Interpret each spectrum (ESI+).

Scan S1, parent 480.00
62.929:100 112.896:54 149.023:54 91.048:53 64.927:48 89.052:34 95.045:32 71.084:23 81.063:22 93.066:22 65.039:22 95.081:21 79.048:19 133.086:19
Fragments with one fitting formula: 133.086 C6H13O3+, 65.039 C5H5+. Formula: undetermined. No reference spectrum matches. It comes off at 12.2 min.

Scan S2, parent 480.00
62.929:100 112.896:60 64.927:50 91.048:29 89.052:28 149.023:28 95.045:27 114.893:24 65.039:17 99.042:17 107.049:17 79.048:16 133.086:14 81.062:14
Fragments with one fitting formula: 149.023 C8H5O3+, 133.086 C6H13O3+, 107.049 C7H7O+, 65.039 C5H5+. Formula: undetermined. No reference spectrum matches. It comes off at 12.0 min.

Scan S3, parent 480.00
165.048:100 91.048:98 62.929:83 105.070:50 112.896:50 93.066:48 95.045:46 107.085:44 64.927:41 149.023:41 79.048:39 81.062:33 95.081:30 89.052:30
Fragments with one fitting formula: 149.023 C8H5O3+, 107.085 C8H11+, 105.070 C8H9+. Formula: undetermined. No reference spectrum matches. It comes off at 12.1 min.

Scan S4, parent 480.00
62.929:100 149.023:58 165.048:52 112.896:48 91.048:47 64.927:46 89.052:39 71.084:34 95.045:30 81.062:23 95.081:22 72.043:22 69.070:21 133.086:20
Fragments with one fitting formula: 149.023 C8H5O3+, 133.086 C6H13O3+, 69.070 C5H9+. Formula: undetermined. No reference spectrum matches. It comes off at 12.2 min.

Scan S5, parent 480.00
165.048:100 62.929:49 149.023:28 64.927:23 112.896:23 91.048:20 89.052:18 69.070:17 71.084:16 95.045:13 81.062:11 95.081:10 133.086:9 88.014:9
Fragments with one fitting formula: 149.023 C8H5O3+, 133.086 C6H13O3+, 69.070 C5H9+. Formula: undetermined. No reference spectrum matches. It comes off at 12.2 min.

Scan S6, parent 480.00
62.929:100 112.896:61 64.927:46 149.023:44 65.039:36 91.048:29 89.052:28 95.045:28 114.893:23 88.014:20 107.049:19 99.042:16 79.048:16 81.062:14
Fragments with one fitting formula: 149.023 C8H5O3+, 107.049 C7H7O+, 65.039 C5H5+. Formula: undetermined. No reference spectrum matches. It comes off at 12.0 min.

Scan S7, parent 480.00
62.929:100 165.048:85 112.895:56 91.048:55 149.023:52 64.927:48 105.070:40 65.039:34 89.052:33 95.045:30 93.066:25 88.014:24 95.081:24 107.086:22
Fragments with one fitting formula: 149.023 C8H5O3+, 107.086 C8H11+, 105.070 C8H9+, 65.039 C5H5+. Formula: undetermined. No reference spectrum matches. It comes off at 12.1 min.

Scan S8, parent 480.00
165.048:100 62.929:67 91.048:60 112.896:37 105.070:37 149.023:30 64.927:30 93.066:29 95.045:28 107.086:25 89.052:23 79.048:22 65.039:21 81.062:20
Fragments with one fitting formula: 149.023 C8H5O3+, 107.086 C8H11+, 105.070 C8H9+, 65.039 C5H5+. Formula: undetermined. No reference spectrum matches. It comes off at 12.1 min.

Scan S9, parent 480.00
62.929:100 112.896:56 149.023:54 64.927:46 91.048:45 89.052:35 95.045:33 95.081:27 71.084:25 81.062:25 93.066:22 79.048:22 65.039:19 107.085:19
Fragments with one fitting formula: 149.023 C8H5O3+, 107.085 C8H11+, 65.039 C5H5+. Formula: undetermined. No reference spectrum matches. It comes off at 12.2 min.

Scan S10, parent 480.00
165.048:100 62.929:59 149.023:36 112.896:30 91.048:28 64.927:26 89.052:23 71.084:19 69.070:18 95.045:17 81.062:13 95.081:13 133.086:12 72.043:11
Fragments with one fitting formula: 149.023 C8H5O3+, 133.086 C6H13O3+, 69.070 C5H9+. Formula: undetermined. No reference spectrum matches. It comes off at 12.2 min.

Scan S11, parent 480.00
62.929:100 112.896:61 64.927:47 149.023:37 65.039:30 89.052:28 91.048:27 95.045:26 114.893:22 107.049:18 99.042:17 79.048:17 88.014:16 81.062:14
Fragments with one fitting formula: 149.023 C8H5O3+, 107.049 C7H7O+, 65.039 C5H5+. Formula: undetermined. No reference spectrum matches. It comes off at 12.0 min.

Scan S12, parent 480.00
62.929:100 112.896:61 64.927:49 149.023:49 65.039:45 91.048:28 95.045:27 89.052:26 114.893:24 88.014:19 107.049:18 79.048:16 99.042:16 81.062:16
Fragments with one fitting formula: 149.023 C8H5O3+, 107.049 C7H7O+, 65.039 C5H5+. Formula: undetermined. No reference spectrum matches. It comes off at 12.0 min.

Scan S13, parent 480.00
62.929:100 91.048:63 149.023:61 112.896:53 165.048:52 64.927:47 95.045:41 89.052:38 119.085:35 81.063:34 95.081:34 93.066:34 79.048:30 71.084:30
Fragments with one fitting formula: 119.085 C9H11+. Formula: undetermined. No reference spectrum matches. It comes off at 12.2 min.

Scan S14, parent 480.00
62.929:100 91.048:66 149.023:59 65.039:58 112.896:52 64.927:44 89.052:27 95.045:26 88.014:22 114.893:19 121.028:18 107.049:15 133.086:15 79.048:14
Fragments with one fitting formula: 149.023 C8H5O3+, 133.086 C6H13O3+, 107.049 C7H7O+, 65.039 C5H5+. Formula: undetermined. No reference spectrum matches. It comes off at 12.1 min.

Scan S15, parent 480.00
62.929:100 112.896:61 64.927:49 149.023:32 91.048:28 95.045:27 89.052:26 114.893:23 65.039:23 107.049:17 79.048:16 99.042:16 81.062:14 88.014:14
Fragments with one fitting formula: 149.023 C8H5O3+, 107.049 C7H7O+, 65.039 C5H5+. Formula: undetermined. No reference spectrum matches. It comes off at 12.0 min.

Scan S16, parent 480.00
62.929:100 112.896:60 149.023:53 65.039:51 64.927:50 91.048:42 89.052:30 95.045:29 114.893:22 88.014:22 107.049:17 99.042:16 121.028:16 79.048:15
Fragments with one fitting formula: 149.023 C8H5O3+, 107.049 C7H7O+, 65.039 C5H5+. Formula: undetermined. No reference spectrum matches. It comes off at 12.0 min.

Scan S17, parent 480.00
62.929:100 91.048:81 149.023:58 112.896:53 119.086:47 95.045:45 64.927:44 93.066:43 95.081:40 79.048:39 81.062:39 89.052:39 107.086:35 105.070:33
Fragments with one fitting formula: 149.023 C8H5O3+, 119.086 C9H11+, 107.086 C8H11+, 105.070 C8H9+. Formula: undetermined. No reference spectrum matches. It comes off at 12.2 min.

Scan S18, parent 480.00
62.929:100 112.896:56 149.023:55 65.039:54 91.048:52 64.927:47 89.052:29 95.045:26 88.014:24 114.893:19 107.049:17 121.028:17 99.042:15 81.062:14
Fragments with one fitting formula: 149.023 C8H5O3+, 107.049 C7H7O+, 65.039 C5H5+. Formula: undetermined. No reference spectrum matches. It comes off at 12.1 min.

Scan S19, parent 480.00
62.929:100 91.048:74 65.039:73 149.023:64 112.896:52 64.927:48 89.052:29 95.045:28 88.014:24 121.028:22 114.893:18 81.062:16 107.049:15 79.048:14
Fragments with one fitting formula: 149.023 C8H5O3+, 107.049 C7H7O+, 65.039 C5H5+. Formula: undetermined. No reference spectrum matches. It comes off at 12.1 min.

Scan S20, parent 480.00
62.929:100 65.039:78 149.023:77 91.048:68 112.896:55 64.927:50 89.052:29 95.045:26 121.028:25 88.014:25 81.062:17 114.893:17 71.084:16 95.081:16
Fragments with one fitting formula: 149.023 C8H5O3+, 65.039 C5H5+. Formula: undetermined. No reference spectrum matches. It comes off at 12.1 min.

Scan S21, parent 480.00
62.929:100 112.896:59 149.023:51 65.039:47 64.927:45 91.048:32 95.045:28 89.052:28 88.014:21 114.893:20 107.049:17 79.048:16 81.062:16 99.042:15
Fragments with one fitting formula: 149.023 C8H5O3+, 107.049 C7H7O+, 65.039 C5H5+. Formula: undetermined. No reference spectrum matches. It comes off at 12.0 min.

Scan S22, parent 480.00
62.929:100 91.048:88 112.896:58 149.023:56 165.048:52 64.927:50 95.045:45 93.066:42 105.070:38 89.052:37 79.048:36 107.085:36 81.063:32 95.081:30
Fragments with one fitting formula: 107.085 C8H11+, 105.070 C8H9+. Formula: undetermined. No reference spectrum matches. It comes off at 12.1 min.

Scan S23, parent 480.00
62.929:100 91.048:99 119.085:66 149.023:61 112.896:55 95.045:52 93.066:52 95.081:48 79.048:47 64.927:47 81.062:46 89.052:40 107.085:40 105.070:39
Fragments with one fitting formula: 149.023 C8H5O3+, 119.085 C9H11+, 107.085 C8H11+, 105.070 C8H9+. Formula: undetermined. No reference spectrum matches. It comes off at 12.2 min.

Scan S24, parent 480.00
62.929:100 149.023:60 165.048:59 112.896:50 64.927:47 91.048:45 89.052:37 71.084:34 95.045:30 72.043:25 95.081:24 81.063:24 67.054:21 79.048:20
Fragments with one fitting formula: 67.054 C5H7+. Formula: undetermined. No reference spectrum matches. It comes off at 12.2 min.

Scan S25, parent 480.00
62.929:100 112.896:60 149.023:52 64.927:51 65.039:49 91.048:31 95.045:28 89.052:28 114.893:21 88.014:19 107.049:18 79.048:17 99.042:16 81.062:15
Fragments with one fitting formula: 149.023 C8H5O3+, 107.049 C7H7O+, 65.039 C5H5+. Formula: undetermined. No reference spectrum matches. It comes off at 12.0 min.

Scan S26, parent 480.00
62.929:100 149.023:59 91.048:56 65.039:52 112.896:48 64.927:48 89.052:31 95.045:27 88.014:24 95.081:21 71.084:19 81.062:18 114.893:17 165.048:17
Fragments with one fitting formula: 149.023 C8H5O3+, 65.039 C5H5+. Formula: undetermined. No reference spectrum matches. It comes off at 12.1 min.

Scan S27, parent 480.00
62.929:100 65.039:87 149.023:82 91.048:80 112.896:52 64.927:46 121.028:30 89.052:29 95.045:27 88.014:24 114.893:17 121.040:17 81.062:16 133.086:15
Fragments with one fitting formula: 149.023 C8H5O3+, 133.086 C6H13O3+, 65.039 C5H5+. Formula: undetermined. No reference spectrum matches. It comes off at 12.1 min.

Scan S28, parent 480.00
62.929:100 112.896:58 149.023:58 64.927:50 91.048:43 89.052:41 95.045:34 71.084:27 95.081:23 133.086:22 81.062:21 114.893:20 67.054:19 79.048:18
Fragments with one fitting formula: 149.023 C8H5O3+, 133.086 C6H13O3+, 67.054 C5H7+. Formula: undetermined. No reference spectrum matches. It comes off at 12.2 min.

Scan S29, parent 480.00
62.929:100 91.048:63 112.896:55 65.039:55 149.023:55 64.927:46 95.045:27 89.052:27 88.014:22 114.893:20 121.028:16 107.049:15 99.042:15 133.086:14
Fragments with one fitting formula: 149.023 C8H5O3+, 133.086 C6H13O3+, 107.049 C7H7O+, 65.039 C5H5+. Formula: undetermined. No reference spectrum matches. It comes off at 12.1 min.

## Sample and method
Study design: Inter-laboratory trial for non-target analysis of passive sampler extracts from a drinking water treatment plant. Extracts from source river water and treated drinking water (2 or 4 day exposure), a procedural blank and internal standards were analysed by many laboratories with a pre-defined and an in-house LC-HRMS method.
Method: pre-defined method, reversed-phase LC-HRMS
Run type: blank
Accession: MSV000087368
